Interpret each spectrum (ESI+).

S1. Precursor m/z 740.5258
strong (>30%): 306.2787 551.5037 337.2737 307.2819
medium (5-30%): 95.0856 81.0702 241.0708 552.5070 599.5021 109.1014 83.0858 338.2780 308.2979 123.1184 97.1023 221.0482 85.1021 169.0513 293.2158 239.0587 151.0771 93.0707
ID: [M+H]+ of C41H74NO8P; a weak lead is LNAPE 18:2/N-18:2, CCCCCC=CCC=CCCCCCCCC(=O)NCCOP(=O)(O)OCC(O)COC(=O)CCCCCCCC=CCC=CCCCCC or something close to it. Likely class: Glycerophospholipids. RT = 352 s.
Assigned peaks: 81.0702 C6H9+ | 83.0858 C6H11+ | 85.1021 C6H13+ | 93.0707 C7H9+ | 95.0856 C7H11+ | 109.1014 C8H13+ | 306.2787 C20H36NO+ | 337.2737 C21H37O3+ | 551.5037 C35H67O4+ (loss of C6H8NO4P) | 599.5021 C39H67O4+ (loss of C2H8NO4P)
Chance of each structure for C41H74NO8P [M+H]+: LNAPE 18:2/N-18:2, CCCCCC=CCC=CCCCCCCCC(=O)NCCOP(=O)(O)OCC(O)COC(=O)CCCCCCCC=CCC=CCCCCC 0.22 | CCCCCC=CCC=CCCCCCCCC(=O)NCCOP(=O)(O)OCC(O)COC(=O)CCCCCCCC=CC=CCCCCCC 0.11 | not listed 0.67

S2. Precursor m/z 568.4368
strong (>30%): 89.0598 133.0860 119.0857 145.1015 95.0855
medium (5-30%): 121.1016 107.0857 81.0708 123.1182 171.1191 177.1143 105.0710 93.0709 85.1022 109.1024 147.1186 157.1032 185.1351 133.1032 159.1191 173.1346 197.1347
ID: Low-mass fragments fit 145.1015 C11H13+, 121.1016 C9H13+, 119.0857 C9H11+, 107.0857 C8H11+, 95.0855 C7H11+, 93.0709 C7H9+, 89.0598 C4H9O2+, 81.0708 C6H9+. Possible markers: 89.0598 (polyethylene glycol unit). RT = 348 s

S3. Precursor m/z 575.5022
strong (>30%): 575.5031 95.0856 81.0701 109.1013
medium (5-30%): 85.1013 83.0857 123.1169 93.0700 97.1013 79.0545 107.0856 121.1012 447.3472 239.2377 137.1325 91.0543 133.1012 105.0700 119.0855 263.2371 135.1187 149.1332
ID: Tentative formulas, best first: C37H67O4+ (97% of fragment height). If C37H67O4+: peaks explained: 447.3472 C28H47O4+, 263.2371 C18H31O+, 239.2377 C16H31O+, 149.1332 C11H17+, 137.1325 C10H17+, 133.1012 C10H13+, 123.1169 C9H15+, 121.1012 C9H13+, 119.0855 C9H11+, 109.1013 C8H13+, 107.0856 C8H11+, 105.0700 C8H9+, 97.1013 C7H13+, 95.0856 C7H11+, 93.0700 C7H9+, 91.0543 C7H7+, 85.1013 C6H13+, 83.0857 C6H11+, 81.0701 C6H9+, 79.0545 C6H7+. RT = 350 s

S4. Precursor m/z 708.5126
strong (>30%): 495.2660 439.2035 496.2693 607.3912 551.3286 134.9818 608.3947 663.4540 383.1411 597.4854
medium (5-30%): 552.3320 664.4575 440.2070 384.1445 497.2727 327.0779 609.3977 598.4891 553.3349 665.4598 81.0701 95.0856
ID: Mass differences fit C2H7N to 663.4540. Low-mass fragments fit 95.0856 C7H11+, 81.0701 C6H9+. RT = 349 s

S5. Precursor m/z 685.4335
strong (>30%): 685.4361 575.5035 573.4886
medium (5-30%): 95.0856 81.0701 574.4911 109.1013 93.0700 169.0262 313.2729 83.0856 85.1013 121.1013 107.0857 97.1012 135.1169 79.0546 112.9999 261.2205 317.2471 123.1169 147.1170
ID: Best ion formula, uncertain: C42H63NaO4P+. This ion alone may not settle the call. RT = 350 s

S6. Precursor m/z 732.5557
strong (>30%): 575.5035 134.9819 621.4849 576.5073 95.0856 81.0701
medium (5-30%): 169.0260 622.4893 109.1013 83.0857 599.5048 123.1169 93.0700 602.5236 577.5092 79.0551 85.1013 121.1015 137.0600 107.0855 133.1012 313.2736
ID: Best ion formula, uncertain: C40H79NO8P+. RT = 349 s.
Assigned peaks: 79.0551 C6H7+ | 81.0701 C6H9+ | 83.0857 C6H11+ | 85.1013 C6H13+ | 93.0700 C7H9+ | 95.0856 C7H11+ | 107.0855 C8H11+ | 109.1013 C8H13+ | 121.1015 C9H13+ | 123.1169 C9H15+ | 133.1012 C10H13+ | 137.0600 C8H9O2+ | 169.0260 C4H10O5P+ | 313.2736 C19H37O3+ | 575.5035 C37H67O4+ (loss of C3H12NO4P) | 599.5048 C39H67O4+ (loss of CH12NO4P) | 602.5236 C39H70O4+• | 621.4849 C34H70O7P+ (loss of C6H9NO)

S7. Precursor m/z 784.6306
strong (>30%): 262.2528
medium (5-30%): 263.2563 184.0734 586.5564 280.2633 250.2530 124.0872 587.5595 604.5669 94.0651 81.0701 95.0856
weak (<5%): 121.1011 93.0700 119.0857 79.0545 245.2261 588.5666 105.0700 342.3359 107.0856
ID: Low-mass fragments fit 95.0856 C7H11+, 94.0651 C6H8N+, 81.0701 C6H9+. RT = 350 s

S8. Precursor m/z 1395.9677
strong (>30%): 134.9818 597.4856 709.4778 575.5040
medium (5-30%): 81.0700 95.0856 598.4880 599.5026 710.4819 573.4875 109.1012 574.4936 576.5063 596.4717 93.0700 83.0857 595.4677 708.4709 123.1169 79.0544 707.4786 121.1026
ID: Composition C76H142NaO16P2+; not identified further. This ion alone may not settle the call. Some main peaks are unassigned, so the spectrum may be mixed. RT = 347 s

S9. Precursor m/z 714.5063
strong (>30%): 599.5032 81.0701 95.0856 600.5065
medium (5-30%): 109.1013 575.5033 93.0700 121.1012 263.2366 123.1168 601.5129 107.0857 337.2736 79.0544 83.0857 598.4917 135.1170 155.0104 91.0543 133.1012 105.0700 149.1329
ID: Best ion formula, uncertain: C39H73NO8P+. RT = 344 s.
Assigned peaks: 79.0544 C6H7+ | 81.0701 C6H9+ | 83.0857 C6H11+ | 91.0543 C7H7+ | 93.0700 C7H9+ | 95.0856 C7H11+ | 105.0700 C8H9+ | 107.0857 C8H11+ | 109.1013 C8H13+ | 121.1012 C9H13+ | 123.1168 C9H15+ | 133.1012 C10H13+ | 135.1170 C10H15+ | 149.1329 C11H17+ | 155.0104 C3H8O5P+ | 263.2366 C18H31O+ | 337.2736 C21H37O3+ | 575.5033 C37H67O4+ (loss of C2H6NO4P)

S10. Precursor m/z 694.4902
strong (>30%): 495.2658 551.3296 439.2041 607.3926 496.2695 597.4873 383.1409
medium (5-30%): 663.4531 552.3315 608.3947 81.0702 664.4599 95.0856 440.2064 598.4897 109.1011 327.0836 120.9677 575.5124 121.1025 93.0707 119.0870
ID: Low-mass fragments fit 109.1011 C8H13+, 95.0856 C7H11+, 93.0707 C7H9+, 81.0702 C6H9+. RT = 353 s

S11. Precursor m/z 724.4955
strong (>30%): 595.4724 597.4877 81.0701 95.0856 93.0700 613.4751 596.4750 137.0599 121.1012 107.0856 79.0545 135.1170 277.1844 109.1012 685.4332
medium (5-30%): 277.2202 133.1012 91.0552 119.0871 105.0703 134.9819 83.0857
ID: Best ion formula, uncertain: C40H71NO8P+. RT = 344 s.
Assigned peaks: 79.0545 C6H7+ | 81.0701 C6H9+ | 83.0857 C6H11+ | 91.0552 C7H7+ | 93.0700 C7H9+ | 95.0856 C7H11+ | 105.0703 C8H9+ | 107.0856 C8H11+ | 109.1012 C8H13+ | 121.1012 C9H13+ | 133.1012 C10H13+ | 135.1170 C10H15+ | 137.0599 C8H9O2+ | 277.1844 C20H23N+• | 597.4877 C39H65O4+ (loss of CH6NO4P) | 613.4751 C39H66O3P+ (loss of CH5NO5)

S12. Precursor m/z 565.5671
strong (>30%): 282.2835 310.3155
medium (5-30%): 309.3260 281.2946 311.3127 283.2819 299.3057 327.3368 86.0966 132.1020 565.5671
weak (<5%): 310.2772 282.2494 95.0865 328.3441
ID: Composition C36H73N2O2+; not identified further. A better scan would help confirm this. Some main peaks are unassigned, so the spectrum may be mixed. RT = 344 s

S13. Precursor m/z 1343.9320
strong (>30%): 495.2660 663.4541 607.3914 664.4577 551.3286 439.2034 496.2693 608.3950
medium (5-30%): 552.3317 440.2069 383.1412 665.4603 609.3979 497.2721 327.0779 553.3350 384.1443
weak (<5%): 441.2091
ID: Best ion formula, uncertain: C72H138NaO16P2+. This ion alone may not settle the call. Some main peaks are unassigned, so the spectrum may be mixed. RT = 350 s

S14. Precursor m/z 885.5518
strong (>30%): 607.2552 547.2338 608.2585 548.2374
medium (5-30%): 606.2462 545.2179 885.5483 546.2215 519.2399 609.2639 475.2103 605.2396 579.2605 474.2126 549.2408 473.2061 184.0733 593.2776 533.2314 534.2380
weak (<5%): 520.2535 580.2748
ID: Likely formula C55H72N4O6 ([M+H]+, ion C55H73N4O6+). Likely class: Tetrapyrroles and derivatives. RT = 346 s.
Assigned peaks: 473.2061 C28H29N2O5+ | 519.2399 C32H31N4O3+ | 533.2314 C35H33O5+ | 534.2380 C33H32N3O4+ | 545.2179 C33H29N4O4+ | 547.2338 C33H31N4O4+ | 579.2605 C34H35N4O5+ | 593.2776 C35H37N4O5+ | 605.2396 C35H33N4O6+ | 606.2462 C35H34N4O6+• | 607.2552 C35H35N4O6+ | 885.5483 C55H73N4O6+ precursor
Chance of each structure for C55H72N4O6 [M+H]+: C=CC1=C(C)C2=NC1=CC1=NC(=C(CC)C1=CO)C=c1[nH]c3c(c1C)C(=O)C(C(=O)OC)C=3C1=NC(=C2)C(C)C1CCC(=O)OCC=C(C)CCCC(C)CCCC(C)CCCC(C)C 0.30 | C=CC1=C(C)C2=NC1=CC1=NC(=CC3=NC4=C(C5=NC(=C2)C(C)C5CCC(=O)OCC=C(C)CCCC(C)CCCC(C)CCCC(C)C)C(O)(C(=O)OC)C(=O)C4=C3C)C(CC)=C1C 0.07 | C=CC1=C2C=C3N=C(C=c4[nH]c5c(c4C)C(=O)C(C(=O)OC)C=5C4=NC(=CC(=N2)C1=CO)C(C)C4CCC(=O)OCC=C(C)CCCC(C)CCCC(C)CCCC(C)C)C(CC)=C3C 0.04 | not listed 0.59

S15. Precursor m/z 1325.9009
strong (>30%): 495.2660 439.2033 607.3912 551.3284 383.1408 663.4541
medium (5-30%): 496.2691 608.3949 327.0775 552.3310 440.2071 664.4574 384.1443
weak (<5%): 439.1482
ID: Composition C84H127O8P2+; not identified further. This ion alone may not settle the call. RT = 353 s

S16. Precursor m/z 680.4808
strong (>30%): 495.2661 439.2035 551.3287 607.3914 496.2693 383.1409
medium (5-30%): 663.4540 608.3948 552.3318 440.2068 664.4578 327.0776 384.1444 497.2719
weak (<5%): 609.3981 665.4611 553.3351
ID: [M+NH4]+ of C42H63O4P, probably Tris(2,4-di-tert-butylphenyl)phosphate, CC(C)(C)c1ccc(OP(=O)(Oc2ccc(C(C)(C)C)cc2C(C)(C)C)Oc2ccc(C(C)(C)C)cc2C(C)(C)C)c(C(C)(C)C)c1. Likely class: Organic phosphoric acids and derivatives. RT = 347 s.
Assigned peaks: 327.0776 C18H16O4P+ | 383.1409 C22H24O4P+ | 439.2035 C26H32O4P+ | 495.2661 C30H40O4P+ (loss of C12H27N) | 551.3287 C34H48O4P+ (loss of C8H19N) | 607.3914 C38H56O4P+ (loss of C4H11N) | 663.4540 C42H64O4P+ (loss of NH3) | 664.4578 C42H65O4P+•
Chance of each structure for C42H63O4P [M+NH4]+: Tris(2,4-di-tert-butylphenyl)phosphate, CC(C)(C)c1ccc(OP(=O)(Oc2ccc(C(C)(C)C)cc2C(C)(C)C)Oc2ccc(C(C)(C)C)cc2C(C)(C)C)c(C(C)(C)C)c1 0.86 | not listed 0.14

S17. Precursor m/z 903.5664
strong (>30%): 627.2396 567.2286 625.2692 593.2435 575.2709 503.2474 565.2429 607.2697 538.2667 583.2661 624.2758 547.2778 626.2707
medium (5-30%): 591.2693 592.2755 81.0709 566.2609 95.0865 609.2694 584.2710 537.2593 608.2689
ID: Best ion formula, uncertain: C55H75N4O7+. A better scan would help confirm this. RT = 348 s.
Assigned peaks: 81.0709 C6H9+ | 95.0865 C7H11+ | 537.2593 C30H37N2O7+ | 538.2667 C30H38N2O7+• | 547.2778 C32H39N2O6+ | 565.2429 C33H33N4O5+ | 567.2286 C34H33NO7+• | 583.2661 C36H39O7+ | 593.2435 C36H35NO7+• | 607.2697 C38H39O7+ | 609.2694 C35H37N4O6+ | 625.2692 C35H37N4O7+
Chance of each structure for C55H74N4O7 [M+H]+: C=Cc1c(C)c2cc3nc(c4c5nc(cc6[nH]c(cc1[nH]2)c(C)c6CC)C(C)=C5C(=O)OC4(O)C(=O)OC)C(CCC(=O)OCC=C(C)CCCC(C)CCCC(C)CCCC(C)C)C3C 0.07 | CCC1=C(C)C2=NC1=CC1=C(C)C3=C(O)C(O)(C(=O)OC)C(=C4NC(=CC5=NC(=C2)C(C(C)=O)=C5C)C(C)C4CCC(=O)OCC=C(C)CCCC(C)CCCC(C)CCCC(C)C)C3=N1 0.04 | not listed 0.89

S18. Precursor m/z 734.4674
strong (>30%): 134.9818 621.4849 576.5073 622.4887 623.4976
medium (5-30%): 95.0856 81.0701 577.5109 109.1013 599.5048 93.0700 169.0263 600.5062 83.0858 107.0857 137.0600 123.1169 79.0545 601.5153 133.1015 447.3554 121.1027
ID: Low-mass fragments fit 133.1015 C10H13+, 123.1169 C9H15+, 109.1013 C8H13+, 107.0857 C8H11+, 95.0856 C7H11+, 93.0700 C7H9+, 83.0858 C6H11+, 81.0701 C6H9+, 79.0545 C6H7+. RT = 346 s

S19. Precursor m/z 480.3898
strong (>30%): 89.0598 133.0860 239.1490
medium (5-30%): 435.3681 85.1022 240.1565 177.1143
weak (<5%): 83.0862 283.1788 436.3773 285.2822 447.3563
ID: Best ion formula, uncertain: C25H54NO7+. RT = 349 s.
Assigned peaks: 83.0862 C6H11+ | 85.1022 C6H13+ | 239.1490 C10H23O6+ | 435.3681 C24H51O6+ (loss of CH3NO)

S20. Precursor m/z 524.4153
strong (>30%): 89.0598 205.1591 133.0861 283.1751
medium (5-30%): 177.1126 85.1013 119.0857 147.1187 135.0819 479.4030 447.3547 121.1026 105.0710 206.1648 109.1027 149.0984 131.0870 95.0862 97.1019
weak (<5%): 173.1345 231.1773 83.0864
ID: Best ion formula, uncertain: C27H58NO8+. A better scan would help confirm this. RT = 348 s.
Assigned peaks: 85.1013 C6H13+ | 95.0862 C7H11+ | 97.1019 C7H13+ | 119.0857 C9H11+ | 205.1591 C14H21O+ | 283.1751 C12H27O7+

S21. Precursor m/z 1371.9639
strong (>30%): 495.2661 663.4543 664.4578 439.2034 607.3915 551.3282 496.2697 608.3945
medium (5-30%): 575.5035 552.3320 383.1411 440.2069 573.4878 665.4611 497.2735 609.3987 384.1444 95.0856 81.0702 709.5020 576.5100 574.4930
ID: Low-mass fragments fit 95.0856 C7H11+, 81.0702 C6H9+. RT = 351 s

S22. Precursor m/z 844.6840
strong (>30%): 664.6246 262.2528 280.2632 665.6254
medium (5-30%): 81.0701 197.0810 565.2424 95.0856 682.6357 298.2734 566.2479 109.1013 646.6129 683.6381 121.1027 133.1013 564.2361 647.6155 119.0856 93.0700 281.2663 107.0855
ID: Tentatively the lipid HexCer 42:1;O4 (C48H93NO10, [M+H]+). RT = 347 s.
Assigned peaks: 81.0701 C6H9+ | 93.0700 C7H9+ | 95.0856 C7H11+ | 107.0855 C8H11+ | 109.1013 C8H13+ | 119.0856 C9H11+ | 133.1013 C10H13+ | 197.0810 C10H13O4+ | 262.2528 C18H32N+ | 280.2632 C18H34NO+ | 298.2734 C18H36NO2+ | 646.6129 C42H80NO3+ (loss of C6H14O7) | 647.6155 C46H79O+ (loss of C2H15NO9) | 664.6246 C42H82NO4+ (loss of C6H12O6) | 665.6254 C46H81O2+ (loss of C2H13NO8) | 682.6357 C42H84NO5+ (loss of C6H10O5) | 683.6381 C46H83O3+ (loss of C2H11NO7)

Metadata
Source: Zea mays with Bacillus subtilis
Mass spectrometer: Q-Exactive
Preparation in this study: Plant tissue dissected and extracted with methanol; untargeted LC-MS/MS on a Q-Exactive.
Study design: Corn tissue was incubated with Bacillus subtilis and compared with untreated control corn. Plant tissues were dissected and extracted with methanol for untargeted LC-MS/MS profiling, with samples arranged in multi-well plates.
Material: corn plant tissue
Extract: methanol
Treatment: Bacillus subtilis inoculation
Dataset: Corn-Bacillus Interaction V
